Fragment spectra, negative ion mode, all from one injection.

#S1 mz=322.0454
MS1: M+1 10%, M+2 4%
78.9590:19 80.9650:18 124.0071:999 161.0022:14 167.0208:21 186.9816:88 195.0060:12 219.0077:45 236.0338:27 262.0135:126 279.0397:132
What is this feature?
Reads as calcium adduct ion (CaC9H16NO9-). Estimated probability 0.55. It comes off at 57 s. Collision energy 30.

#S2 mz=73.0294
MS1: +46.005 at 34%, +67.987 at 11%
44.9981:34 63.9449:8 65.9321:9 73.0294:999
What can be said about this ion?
Ion formula C3H5O2-; adduct and structure open. Estimated probability 1.00. It comes off at 66 s. Collision energy 30.
Peak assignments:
- 73.0294 precursor
- 44.9981 CHO2-
Candidates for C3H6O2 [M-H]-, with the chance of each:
- propionate, CCC(=O)O: 0.15
- none of these: 0.85

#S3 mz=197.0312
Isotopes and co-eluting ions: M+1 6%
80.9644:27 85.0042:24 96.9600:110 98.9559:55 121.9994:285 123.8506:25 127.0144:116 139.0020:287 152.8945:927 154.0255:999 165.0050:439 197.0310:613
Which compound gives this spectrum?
C6H5N4O4-; most likely C6H6N4O4 as [M-H]-. No structure assigned. Estimated probability 0.76. It comes off at 70 s. Collision energy 30.
Peak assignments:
- 197.0310 precursor
- 154.0255 C5H4N3O3-
- 139.0020 C4HN3O3-•
- 127.0144 C4H3N2O3-
- 121.9994 C4N3O2-

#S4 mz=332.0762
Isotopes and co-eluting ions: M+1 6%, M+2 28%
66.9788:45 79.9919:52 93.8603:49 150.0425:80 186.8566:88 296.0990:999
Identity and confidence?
C11H15ClN5O5-; most likely C11H15N5O5 as [M+Cl]-. No structure assigned. Another ion of the same compound would help confirm this. Estimated probability 0.71. It comes off at 84 s. Collision energy 30.
Peak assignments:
- 296.0990 C11H14N5O5-
- 150.0425 C5H4N5O-

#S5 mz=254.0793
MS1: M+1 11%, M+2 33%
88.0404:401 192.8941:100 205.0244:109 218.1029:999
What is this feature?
Tentative composition C9H17ClNO5-. Estimated probability 0.85. It comes off at 132 s. Collision energy 30.
Peak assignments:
- 218.1029 C9H16NO5-
- 88.0404 C3H6NO2-

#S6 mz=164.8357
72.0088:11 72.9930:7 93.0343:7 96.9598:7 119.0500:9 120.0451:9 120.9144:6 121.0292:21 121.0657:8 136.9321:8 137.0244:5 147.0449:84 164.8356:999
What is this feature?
No confident match or formula. It comes off at 181 s. Collision energy 30.

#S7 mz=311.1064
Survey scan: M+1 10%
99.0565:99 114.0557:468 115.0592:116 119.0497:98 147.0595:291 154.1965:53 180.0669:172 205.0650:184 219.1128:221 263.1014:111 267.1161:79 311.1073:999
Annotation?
[M-H]- of C14H20N2O4S; a weak lead is Methionyl-tyrosine, CSCCC(N)C(=O)NC(Cc1ccc(O)cc1)C(=O)O or something close to it. Estimated probability 0.57. It comes off at 181 s. Collision energy 30.
Peak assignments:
- 311.1073 precursor
- 267.1161 C13H19N2O2S-
- 219.1128 C12H15N2O2-
- 205.0650 C7H13N2O3S-
- 180.0669 C9H10NO3-
- 147.0595 C5H11N2OS-
- 119.0497 C8H7O-
- 114.0557 C5H8NO2-
- 99.0565 C4H7N2O-
Candidates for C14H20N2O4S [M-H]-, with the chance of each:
- Methionyl-tyrosine, CSCCC(N)C(=O)NC(Cc1ccc(O)cc1)C(=O)O: 0.57
- Tyr-Met, CSCCC(NC(=O)C(N)Cc1ccc(O)cc1)C(=O)O: 0.07
- none of these: 0.36

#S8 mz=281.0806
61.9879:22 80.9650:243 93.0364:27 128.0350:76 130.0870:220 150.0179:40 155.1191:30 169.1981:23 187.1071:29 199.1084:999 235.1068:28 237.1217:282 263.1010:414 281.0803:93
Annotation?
Tentative composition C10H11N6O4-. The selected precursor is its M+2 isotope peak. The spectrum may be mixed. It comes off at 184 s. Collision energy 30.

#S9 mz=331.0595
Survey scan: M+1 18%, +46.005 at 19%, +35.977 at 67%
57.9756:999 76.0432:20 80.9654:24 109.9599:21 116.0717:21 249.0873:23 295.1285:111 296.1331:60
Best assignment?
Tentatively COC(=O)Cc1cn(C2OC(CO)C(O)C2O)c(=S)[nH]c1=O (C12H16N2O7S, [M-H]-). Estimated probability 0.65. It comes off at 186 s. Collision energy 30.
Peak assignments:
- 57.9756 CNS-
Candidates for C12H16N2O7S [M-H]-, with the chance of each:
- COC(=O)Cc1cn(C2OC(CO)C(O)C2O)c(=S)[nH]c1=O: 0.65
- none of these: 0.35

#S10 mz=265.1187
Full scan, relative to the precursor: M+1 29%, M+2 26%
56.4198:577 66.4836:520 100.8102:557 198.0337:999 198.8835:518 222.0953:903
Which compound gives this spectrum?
Ion formula C13H17N2O4-; adduct and structure open. This scan alone may not settle the call. Some main peaks are unassigned, so the spectrum may be mixed. It comes off at 190 s. Collision energy 30.

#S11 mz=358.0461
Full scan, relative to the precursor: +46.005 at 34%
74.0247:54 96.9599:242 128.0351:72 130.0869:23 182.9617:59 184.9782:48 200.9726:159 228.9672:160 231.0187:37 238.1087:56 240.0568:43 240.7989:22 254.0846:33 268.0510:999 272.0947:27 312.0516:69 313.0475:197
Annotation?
Unknown. It comes off at 190 s. Collision energy 30.

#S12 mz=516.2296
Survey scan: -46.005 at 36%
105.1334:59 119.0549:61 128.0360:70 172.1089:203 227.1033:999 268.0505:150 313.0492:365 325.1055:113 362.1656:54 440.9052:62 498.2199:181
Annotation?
Mass differences fit H2O to 498.2199. It comes off at 191 s. Collision energy 30.

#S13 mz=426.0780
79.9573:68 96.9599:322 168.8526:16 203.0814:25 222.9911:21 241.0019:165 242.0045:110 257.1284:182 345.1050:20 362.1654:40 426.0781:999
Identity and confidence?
C15H21O12S-; most likely C15H22O12S as [M-H]-. No structure assigned. The selected precursor is its M+1 isotope peak. Estimated probability 0.91. It comes off at 195 s. Collision energy 30.

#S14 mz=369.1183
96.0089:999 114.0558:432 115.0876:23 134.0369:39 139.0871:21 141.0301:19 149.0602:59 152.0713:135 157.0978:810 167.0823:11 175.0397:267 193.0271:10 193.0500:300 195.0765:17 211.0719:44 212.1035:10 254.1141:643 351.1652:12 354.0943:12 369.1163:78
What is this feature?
Ion formula C17H21O9-; adduct and structure open. This scan alone may not settle the call. Some main peaks are unassigned, so the spectrum may be mixed. The spectrum may be mixed. It comes off at 196 s. Collision energy 30.

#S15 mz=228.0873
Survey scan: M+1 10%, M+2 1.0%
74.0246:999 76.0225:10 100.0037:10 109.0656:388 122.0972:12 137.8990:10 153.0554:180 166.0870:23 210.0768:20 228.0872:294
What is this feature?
Tentatively the lipid FA 8:2;O2 amide of glycine (C10H15NO5, [M-H]-). Estimated probability 0.57. It comes off at 202 s. Collision energy 30.
Peak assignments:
- 228.0872 precursor
- 153.0554 C8H9O3-
- 109.0656 C7H9O-
- 74.0246 C2H4NO2-

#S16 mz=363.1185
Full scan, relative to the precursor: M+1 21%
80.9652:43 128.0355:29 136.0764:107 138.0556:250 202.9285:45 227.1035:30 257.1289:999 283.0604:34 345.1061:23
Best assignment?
Tentative composition C17H19N2O7-. Estimated probability 0.57. It comes off at 204 s. Collision energy 30.
Peak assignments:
- 257.1289 C15H17N2O2-
- 138.0556 C7H8NO2-
- 136.0764 C8H10NO-

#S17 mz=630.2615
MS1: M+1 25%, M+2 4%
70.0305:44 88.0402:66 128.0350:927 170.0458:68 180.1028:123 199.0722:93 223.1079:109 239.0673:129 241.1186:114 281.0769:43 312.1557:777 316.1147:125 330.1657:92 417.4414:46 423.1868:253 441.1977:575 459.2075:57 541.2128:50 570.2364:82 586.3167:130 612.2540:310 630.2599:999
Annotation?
Ranked ion formulas (unconfirmed): C32H38F2N3O8-, score 0.50. It comes off at 205 s. Collision energy 30.

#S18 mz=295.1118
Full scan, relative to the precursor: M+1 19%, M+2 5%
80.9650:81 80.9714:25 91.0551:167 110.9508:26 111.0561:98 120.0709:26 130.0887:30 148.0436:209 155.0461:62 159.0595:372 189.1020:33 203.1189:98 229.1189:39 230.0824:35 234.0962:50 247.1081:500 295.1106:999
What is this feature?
Likely H-Phe-Met-OH, CSCCC(NC(=O)C(N)Cc1ccccc1)C(=O)O or a close isomer (C14H20N2O3S, [M-H]-). Estimated probability 0.89. It comes off at 205 s. Collision energy 30.
Peak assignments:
- 295.1106 precursor
- 247.1081 C13H15N2O3-
- 234.0962 C13H16NOS-
- 230.0824 C13H12NO3-
- 203.1189 C12H15N2O-
- 189.1020 C11H13N2O-
- 159.0595 C6H11N2OS-
- 155.0461 C6H7N2O3-
- 148.0436 C5H10NO2S-
- 111.0561 C5H7N2O-
- 91.0551 C7H7-
- 80.9650 HO3S-
Candidates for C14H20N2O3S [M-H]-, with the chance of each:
- H-Phe-Met-OH, CSCCC(NC(=O)C(N)Cc1ccccc1)C(=O)O: 0.89
- none of these: 0.11

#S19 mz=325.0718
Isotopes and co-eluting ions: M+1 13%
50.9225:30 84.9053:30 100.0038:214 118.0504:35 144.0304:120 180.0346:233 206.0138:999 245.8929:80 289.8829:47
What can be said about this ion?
[M-H]- of C11H14N6O4S; a weak lead is CSc1nc(NC(=O)NC(C(=O)O)C(C)O)c2[nH]cnc2n1 or something close to it. Estimated probability 0.51. It comes off at 206 s. Collision energy 30.
Peak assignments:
- 206.0138 C7H4N5OS-
- 180.0346 C6H6N5S-
- 100.0038 C3H2NO3-
Candidates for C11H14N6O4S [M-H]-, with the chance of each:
- CSc1nc(NC(=O)NC(C(=O)O)C(C)O)c2[nH]cnc2n1: 0.40
- none of these: 0.60

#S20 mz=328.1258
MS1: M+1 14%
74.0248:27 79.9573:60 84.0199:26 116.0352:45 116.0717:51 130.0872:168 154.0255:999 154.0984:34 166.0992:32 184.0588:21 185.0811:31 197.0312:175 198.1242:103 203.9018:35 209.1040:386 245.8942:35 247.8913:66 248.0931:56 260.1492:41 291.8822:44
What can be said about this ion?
No confident match or formula. It comes off at 209 s. Collision energy 30.

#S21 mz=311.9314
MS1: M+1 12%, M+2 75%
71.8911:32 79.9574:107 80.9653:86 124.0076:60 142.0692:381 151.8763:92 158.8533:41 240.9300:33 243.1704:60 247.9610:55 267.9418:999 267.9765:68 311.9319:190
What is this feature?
Reads as inorganic or metal-containing ion. Estimated probability 0.65. It comes off at 210 s. Collision energy 30.

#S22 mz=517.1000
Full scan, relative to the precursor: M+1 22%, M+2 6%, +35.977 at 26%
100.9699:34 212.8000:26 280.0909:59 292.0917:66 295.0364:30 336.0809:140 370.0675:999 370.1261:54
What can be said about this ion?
Ranked ion formulas (unconfirmed): C26H21N4O4S2-, score 0.27. It comes off at 212 s. Collision energy 30.

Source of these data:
Organism: Mus musculus
Acquired on: Thermo Orbitrap Exploris 120
Preparation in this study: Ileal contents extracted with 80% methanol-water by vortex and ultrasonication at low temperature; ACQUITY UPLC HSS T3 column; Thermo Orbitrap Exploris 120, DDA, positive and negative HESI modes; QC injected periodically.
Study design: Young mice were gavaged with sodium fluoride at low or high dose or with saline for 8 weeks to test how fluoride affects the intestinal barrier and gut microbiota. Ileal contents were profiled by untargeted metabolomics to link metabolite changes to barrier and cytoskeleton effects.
Run details: strain: C57BL/6J; time: 8 weeks; dose: 12 mg/kg; treatment: sodium fluoride (gavage); extract: 80% methanol-water; material: ileal contents
Study: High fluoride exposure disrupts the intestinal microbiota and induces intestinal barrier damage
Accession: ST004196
